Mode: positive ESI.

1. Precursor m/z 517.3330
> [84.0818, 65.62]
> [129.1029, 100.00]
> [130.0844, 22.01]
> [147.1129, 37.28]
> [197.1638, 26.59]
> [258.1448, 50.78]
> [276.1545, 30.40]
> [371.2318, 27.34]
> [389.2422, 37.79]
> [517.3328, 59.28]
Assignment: Fragments with one fitting formula: 129.1029 C6H13N2O+, 84.0818 C5H10N+. Often a marker: 84.0818 (lysine or pipecolate immonium); isomers are possible. Candidate ion formulas, none certain: C23H45N6O7+, score 0.15. Retention time: 0.4 min.

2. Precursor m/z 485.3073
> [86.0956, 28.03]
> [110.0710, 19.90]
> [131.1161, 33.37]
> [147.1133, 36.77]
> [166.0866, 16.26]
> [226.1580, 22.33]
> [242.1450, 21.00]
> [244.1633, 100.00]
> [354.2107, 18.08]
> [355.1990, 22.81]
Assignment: Fragments with one fitting formula: 86.0956 C5H12N+. Often a marker: 86.0956 (leucine or isoleucine immonium); isomers are possible. Retention time: 0.5 min.

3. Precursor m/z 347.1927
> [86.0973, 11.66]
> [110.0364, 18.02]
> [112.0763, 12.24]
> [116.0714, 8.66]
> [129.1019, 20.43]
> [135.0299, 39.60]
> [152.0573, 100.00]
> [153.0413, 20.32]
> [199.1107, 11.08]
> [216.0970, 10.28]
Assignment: Ion formula probably C14H27N4O6+. The call may need more than this one scan. Retention time: 0.6 min.
Peak formulas, by exact mass: 216.0970 C8H14N3O4+ (C6H13NO2 lost); 135.0299 C5H3N4O+; 129.1019 C6H13N2O+; 116.0714 C5H10NO2+; 112.0763 C6H10NO+; 86.0973 C5H12N+

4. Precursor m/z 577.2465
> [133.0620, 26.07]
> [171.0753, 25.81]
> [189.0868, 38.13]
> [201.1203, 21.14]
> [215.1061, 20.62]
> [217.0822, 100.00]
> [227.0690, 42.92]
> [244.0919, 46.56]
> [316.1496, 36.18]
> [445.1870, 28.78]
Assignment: C22H37N6O12+; most likely C22H36N6O12 as [M+H]+. No structure assigned. This scan alone may not settle the call. Retention time: 0.6 min.
Peak formulas, by exact mass: 445.1870 C13H29N6O11+ (C9H8O lost); 316.1496 C13H22N3O6+; 244.0919 C9H14N3O5+; 227.0690 C14H11O3+; 215.1061 C14H15O2+; 171.0753 C7H11N2O3+

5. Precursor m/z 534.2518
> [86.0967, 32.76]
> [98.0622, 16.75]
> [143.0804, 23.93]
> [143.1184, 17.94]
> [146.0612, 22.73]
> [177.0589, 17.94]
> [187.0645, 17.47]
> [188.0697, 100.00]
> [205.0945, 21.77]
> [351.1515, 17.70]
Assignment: Fragments with one fitting formula: 143.1184 C7H15N2O+, 86.0967 C5H12N+. Often a marker: 86.0967 (leucine or isoleucine immonium); isomers are possible. Retention time: 2.5 min.

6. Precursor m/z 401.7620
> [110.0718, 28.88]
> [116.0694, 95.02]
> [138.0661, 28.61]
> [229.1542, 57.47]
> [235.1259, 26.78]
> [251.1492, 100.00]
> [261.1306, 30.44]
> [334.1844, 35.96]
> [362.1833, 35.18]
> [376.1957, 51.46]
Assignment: Fragments with one fitting formula: 116.0694 C5H10NO2+. Retention time: 4.5 min.

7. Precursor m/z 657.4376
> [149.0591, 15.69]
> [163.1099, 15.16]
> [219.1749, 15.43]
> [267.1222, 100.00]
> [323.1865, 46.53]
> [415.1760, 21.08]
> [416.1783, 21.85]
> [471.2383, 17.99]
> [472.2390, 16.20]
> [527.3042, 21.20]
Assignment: Ion formula probably C39H61O8+. This scan alone may not settle the call. Retention time: 8.6 min.
Chance of each structure for C39H60O8 [M+H]+: CC(C)(C)c1cc(CCC(=O)OCC(CO)(CO)COC(=O)CCc2cc(C(C)(C)C)c(O)c(C(C)(C)C)c2)cc(C(C)(C)C)c1O 25%; CC(C)(C)c1cc(CCC(=O)OCC(C)(COC(=O)CCc2cc(C(C)(C)C)c(O)c(C(C)(C)C)c2)C(O)O)cc(C(C)(C)C)c1O 7%; CC(C)(C)c1cc(CCC(=O)OCOCCCOCOC(=O)CCc2cc(C(C)(C)C)c(O)c(C(C)(C)C)c2)cc(C(C)(C)C)c1O 3%; other 65%
Peak formulas, by exact mass: 471.2383 C27H35O7+ (C12H26O lost); 415.1760 C23H27O7+; 323.1865 C18H27O5+; 267.1222 C14H19O5+; 219.1749 C15H23O+; 163.1099 C11H15O+; 149.0591 C9H9O2+

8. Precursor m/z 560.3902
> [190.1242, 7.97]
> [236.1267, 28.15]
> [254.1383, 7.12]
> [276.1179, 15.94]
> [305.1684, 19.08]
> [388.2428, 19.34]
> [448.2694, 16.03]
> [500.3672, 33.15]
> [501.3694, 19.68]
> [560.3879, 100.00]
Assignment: Ion formula probably C31H55NNaO6+. This scan alone may not settle the call. Retention time: 9.8 min.

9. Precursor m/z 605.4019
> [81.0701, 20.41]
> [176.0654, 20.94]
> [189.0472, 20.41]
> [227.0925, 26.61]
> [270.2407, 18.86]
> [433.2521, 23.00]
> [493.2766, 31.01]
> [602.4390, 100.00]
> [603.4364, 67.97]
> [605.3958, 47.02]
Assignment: Fragments with one fitting formula: 81.0701 C6H9+. Retention time: 10.3 min.

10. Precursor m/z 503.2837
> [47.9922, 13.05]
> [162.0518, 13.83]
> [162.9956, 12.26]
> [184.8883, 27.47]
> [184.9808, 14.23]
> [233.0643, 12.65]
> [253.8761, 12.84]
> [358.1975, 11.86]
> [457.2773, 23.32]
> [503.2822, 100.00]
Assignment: Losses from the precursor: CH2O2 to 457.2773. Retention time: 11.1 min.

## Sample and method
Organism listed for the study: Homo sapiens
Instrument: maXis
Study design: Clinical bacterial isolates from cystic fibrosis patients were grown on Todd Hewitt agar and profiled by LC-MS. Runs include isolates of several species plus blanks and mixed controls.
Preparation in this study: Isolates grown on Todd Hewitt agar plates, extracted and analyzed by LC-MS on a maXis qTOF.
Medium: Todd Hewitt agar
Material: clinical isolate from cystic fibrosis patient
Dataset: CF Strains Todd Hewitt Agar
Keywords: Cystic fibrosis, bacterial isolates
Repository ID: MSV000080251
